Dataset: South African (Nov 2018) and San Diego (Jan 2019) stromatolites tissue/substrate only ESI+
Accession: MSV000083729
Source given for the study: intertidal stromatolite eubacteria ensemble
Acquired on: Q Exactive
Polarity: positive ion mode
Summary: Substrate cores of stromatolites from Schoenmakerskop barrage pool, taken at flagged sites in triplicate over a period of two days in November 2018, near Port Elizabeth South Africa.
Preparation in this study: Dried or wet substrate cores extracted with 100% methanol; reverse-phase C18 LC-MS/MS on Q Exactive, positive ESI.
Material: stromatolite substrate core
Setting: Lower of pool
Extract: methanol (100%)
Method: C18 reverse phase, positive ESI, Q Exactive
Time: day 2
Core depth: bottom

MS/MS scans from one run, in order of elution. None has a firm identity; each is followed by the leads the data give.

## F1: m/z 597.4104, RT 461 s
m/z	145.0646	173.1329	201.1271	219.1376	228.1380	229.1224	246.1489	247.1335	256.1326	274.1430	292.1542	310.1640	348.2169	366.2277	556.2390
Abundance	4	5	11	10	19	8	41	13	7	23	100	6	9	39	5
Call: Best ion formula, uncertain: C32H57N2O8+. (p = 0.53).
Annotated peaks: 366.2277: C20H32NO5+; 348.2169: C20H30NO4+; 310.1640: C16H24NO5+; 292.1542: C16H22NO4+; 274.1430: C16H20NO3+; 256.1326: C16H18NO2+; 247.1335: C15H19O3+; 246.1489: C15H20NO2+; 229.1224: C15H17O2+; 228.1380: C15H18NO+; 219.1376: C14H19O2+; 201.1271: C14H17O+; 173.1329: C13H17+; 145.0646: C10H9O+

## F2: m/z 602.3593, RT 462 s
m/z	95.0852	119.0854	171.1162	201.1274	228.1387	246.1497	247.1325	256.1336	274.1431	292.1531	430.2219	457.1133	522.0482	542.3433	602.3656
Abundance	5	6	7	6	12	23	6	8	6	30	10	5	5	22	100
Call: Low-mass fragments fit 171.1162 C13H15+, 119.0854 C9H11+, 95.0852 C7H11+.

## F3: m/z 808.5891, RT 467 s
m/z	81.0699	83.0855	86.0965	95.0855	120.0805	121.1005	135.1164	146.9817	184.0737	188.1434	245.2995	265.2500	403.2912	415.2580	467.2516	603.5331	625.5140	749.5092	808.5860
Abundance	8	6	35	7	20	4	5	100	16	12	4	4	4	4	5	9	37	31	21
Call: Low-mass fragments fit 135.1164 C10H15+, 120.0805 C8H10N+, 95.0855 C7H11+, 86.0965 C5H12N+, 83.0855 C6H11+, 81.0699 C6H9+. Often a marker: 120.0805 (phenylalanine immonium); isomers are possible.

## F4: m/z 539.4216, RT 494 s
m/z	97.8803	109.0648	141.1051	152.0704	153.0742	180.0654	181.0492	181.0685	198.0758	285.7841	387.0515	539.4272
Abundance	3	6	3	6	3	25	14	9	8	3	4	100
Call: Low-mass fragments fit 152.0704 C8H10NO2+, 109.0648 C7H9O+.

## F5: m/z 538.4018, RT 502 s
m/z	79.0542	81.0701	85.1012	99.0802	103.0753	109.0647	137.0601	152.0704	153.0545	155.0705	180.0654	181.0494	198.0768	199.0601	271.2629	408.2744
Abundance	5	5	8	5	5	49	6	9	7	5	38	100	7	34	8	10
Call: Low-mass fragments fit 153.0545 C8H9O3+, 152.0704 C8H10NO2+, 137.0601 C8H9O2+, 109.0647 C7H9O+, 103.0753 C5H11O2+, 85.1012 C6H13+, 81.0701 C6H9+, 79.0542 C6H7+.

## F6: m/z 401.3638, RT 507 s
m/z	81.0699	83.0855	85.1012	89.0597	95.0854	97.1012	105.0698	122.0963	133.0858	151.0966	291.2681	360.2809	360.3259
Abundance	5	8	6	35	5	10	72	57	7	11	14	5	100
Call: Best ion formula, uncertain: C24H49O4+. A better scan would help confirm this.

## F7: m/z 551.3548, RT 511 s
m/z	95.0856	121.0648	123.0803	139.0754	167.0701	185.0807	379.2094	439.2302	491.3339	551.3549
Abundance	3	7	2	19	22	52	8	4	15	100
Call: Ion C29H52NaO8+, likely [M+Na]+ of C29H52O8; structure open. (p = 0.85).
Annotated peaks: 551.3549: precursor; 491.3339: C27H48NaO6+; 439.2302: C21H36NaO8+; 379.2094: C19H32NaO6+; 185.0807: C9H13O4+; 167.0701: C9H11O3+; 139.0754: C8H11O2+; 123.0803: C8H11O+; 121.0648: C8H9O+; 95.0856: C7H11+

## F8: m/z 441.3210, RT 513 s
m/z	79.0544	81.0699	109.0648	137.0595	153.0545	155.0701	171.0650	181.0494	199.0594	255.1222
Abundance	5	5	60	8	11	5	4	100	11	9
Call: Best ion formula, uncertain: C25H45O6+. (p = 0.59).
Annotated peaks: 255.1222: C13H19O5+; 199.0594: C9H11O5+; 181.0494: C9H9O4+; 171.0650: C8H11O4+; 155.0701: C8H11O3+; 153.0545: C8H9O3+; 137.0595: C8H9O2+; 109.0648: C7H9O+; 81.0699: C6H9+; 79.0544: C6H7+
Structure candidates for C25H44O6 [M+H]+, most likely first: 3,4-bis(2-ethylhexoxycarbonyl)cyclohexane-1-carboxylic acid, CCCCC(CC)COC(=O)C1CCC(C(=O)O)CC1C(=O)OCC(CC)CCCC (0.09); 3,5-bis(2-ethylhexoxycarbonyl)cyclohexane-1-carboxylic acid, CCCCC(CC)COC(=O)C1CC(C(=O)O)CC(C(=O)OCC(CC)CCCC)C1 (0.05); 2,5-bis(2-ethylhexoxycarbonyl)cyclohexane-1-carboxylic acid, CCCCC(CC)COC(=O)C1CCC(C(=O)OCC(CC)CCCC)C(C(=O)O)C1 (0.05); CC(C)CCCCCOC(=O)C1CCC(C(=O)O)CC1C(=O)OCCCCCC(C)C (0.04); 3,4-bis(octoxycarbonyl)cyclohexane-1-carboxylic acid, CCCCCCCCOC(=O)C1CCC(C(=O)O)CC1C(=O)OCCCCCCCC (0.03); none of these (0.74)

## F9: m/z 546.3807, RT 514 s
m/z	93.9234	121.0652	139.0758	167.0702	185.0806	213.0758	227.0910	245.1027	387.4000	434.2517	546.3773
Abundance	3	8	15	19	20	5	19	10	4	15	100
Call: Low-mass fragments fit 139.0758 C8H11O2+, 121.0652 C8H9O+. Formula candidates: C32H52NO6+ (95% of fragment height).

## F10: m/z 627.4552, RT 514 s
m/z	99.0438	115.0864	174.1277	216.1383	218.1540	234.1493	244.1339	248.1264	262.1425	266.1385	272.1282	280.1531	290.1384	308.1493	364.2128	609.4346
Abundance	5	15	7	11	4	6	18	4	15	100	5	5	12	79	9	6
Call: Low-mass fragments fit 174.1277 C12H16N+, 115.0864 C5H11N2O+, 99.0438 C5H7O2+.

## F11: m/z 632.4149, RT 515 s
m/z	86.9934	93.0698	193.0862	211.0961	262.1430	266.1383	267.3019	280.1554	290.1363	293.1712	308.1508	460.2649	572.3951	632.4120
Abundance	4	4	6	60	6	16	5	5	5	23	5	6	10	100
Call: Precursor loses C2H4O2 to 572.3951. Low-mass fragments fit 93.0698 C7H9+.

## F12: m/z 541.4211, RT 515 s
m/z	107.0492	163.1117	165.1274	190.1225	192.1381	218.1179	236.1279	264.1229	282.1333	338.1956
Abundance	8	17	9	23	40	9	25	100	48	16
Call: Formula candidates: C30H57N2O6+ (83% of fragment height). Assuming C30H57N2O6+: main product ions: 282.1333 C14H20NO5+, 264.1229 C14H18NO4+, 236.1279 C13H18NO3+, 218.1179 C13H16NO2+, 192.1381 C12H18NO+, 190.1225 C12H16NO+, 165.1274 C11H17O+, 163.1117 C11H15O+, 107.0492 C7H7O+.

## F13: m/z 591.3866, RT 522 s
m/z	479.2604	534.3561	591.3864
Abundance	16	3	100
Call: Ion C32H56NaO8+, likely [M+Na]+ of C32H56O8; structure open. Another ion of the same compound would help confirm this. (p = 0.72).
Annotated peaks: 591.3864: precursor; 479.2604: C24H40NaO8+

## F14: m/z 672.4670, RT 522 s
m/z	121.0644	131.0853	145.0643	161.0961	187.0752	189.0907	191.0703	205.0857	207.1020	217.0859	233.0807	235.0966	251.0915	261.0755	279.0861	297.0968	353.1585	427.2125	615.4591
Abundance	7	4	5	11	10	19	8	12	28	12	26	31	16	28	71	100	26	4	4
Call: Best ion formula, uncertain: C36H66NO10+. Another ion of the same compound would help confirm this. (p = 0.69).
Annotated peaks: 353.1585: C18H25O7+; 297.0968: C14H17O7+; 279.0861: C14H15O6+; 261.0755: C14H13O5+; 251.0915: C13H15O5+; 235.0966: C13H15O4+; 233.0807: C13H13O4+; 217.0859: C13H13O3+; 207.1020: C12H15O3+; 205.0857: C12H13O3+; 191.0703: C11H11O3+; 189.0907: C12H13O2+; 187.0752: C12H11O2+; 161.0961: C11H13O+; 145.0643: C10H9O+; 131.0853: C10H11+; 121.0644: C8H9O+

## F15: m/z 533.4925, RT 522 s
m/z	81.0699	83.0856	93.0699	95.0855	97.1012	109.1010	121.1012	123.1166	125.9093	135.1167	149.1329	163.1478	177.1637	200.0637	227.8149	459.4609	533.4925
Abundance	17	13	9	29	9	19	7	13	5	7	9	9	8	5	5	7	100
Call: Best ion formula, uncertain: C35H65O3+. (p = 0.74).
Annotated peaks: 533.4925: precursor; 177.1637: C13H21+; 163.1478: C12H19+; 149.1329: C11H17+; 135.1167: C10H15+; 123.1166: C9H15+; 121.1012: C9H13+; 109.1010: C8H13+; 97.1012: C7H13+; 95.0855: C7H11+; 93.0699: C7H9+; 83.0856: C6H11+; 81.0699: C6H9+

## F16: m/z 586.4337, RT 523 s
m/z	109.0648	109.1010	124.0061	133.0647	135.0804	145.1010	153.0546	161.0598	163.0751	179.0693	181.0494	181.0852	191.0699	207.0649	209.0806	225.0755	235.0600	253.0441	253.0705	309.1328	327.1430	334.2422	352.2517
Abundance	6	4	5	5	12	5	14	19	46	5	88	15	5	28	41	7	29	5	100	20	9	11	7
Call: Ion C32H60NO8+, likely [M+NH4]+ of C32H56O8; structure open. (p = 0.76).
Annotated peaks: 309.1328: C16H21O6+; 253.0705: C12H13O6+; 235.0600: C12H11O5+; 225.0755: C11H13O5+; 209.0806: C11H13O4+; 207.0649: C11H11O4+; 191.0699: C11H11O3+; 181.0852: C10H13O3+; 181.0494: C9H9O4+; 179.0693: C10H11O3+; 163.0751: C10H11O2+; 161.0598: C10H9O2+; 153.0546: C8H9O3+; 145.1010: C11H13+; 135.0804: C9H11O+; 133.0647: C9H9O+; 109.1010: C8H13+; 109.0648: C7H9O+
